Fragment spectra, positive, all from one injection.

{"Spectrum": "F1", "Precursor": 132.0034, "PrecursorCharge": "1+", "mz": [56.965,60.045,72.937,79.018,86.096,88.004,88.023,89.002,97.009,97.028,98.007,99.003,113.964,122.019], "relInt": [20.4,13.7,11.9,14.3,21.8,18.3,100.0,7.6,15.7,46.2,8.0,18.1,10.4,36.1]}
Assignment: No annotation. RT = 193 s

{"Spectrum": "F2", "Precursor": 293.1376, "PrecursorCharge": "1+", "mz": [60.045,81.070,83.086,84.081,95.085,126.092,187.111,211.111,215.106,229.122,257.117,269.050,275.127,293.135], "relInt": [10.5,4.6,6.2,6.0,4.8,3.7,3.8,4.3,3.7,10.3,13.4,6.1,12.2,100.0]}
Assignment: Precursor loses H2O to 275.127, 2 H2O to 257.117, CH2O2 + H2O to 229.122. By mass alone: 126.092 C7H12NO+, 95.085 C7H11+, 84.081 C5H10N+, 83.086 C6H11+, 81.070 C6H9+, 60.045 C2H6NO+. Often a marker: 84.081 (lysine or pipecolate immonium); isomers are possible. RT = 193 s

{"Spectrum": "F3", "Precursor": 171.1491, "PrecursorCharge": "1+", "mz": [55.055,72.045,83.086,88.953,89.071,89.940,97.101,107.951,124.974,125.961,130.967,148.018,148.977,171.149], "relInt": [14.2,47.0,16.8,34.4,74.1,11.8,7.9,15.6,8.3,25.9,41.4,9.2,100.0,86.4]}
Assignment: Tentative composition C9H19N2O+. RT = 191 s

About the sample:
Source: Rattus norvegicus
Instrument: maXis
Material: feces
Method: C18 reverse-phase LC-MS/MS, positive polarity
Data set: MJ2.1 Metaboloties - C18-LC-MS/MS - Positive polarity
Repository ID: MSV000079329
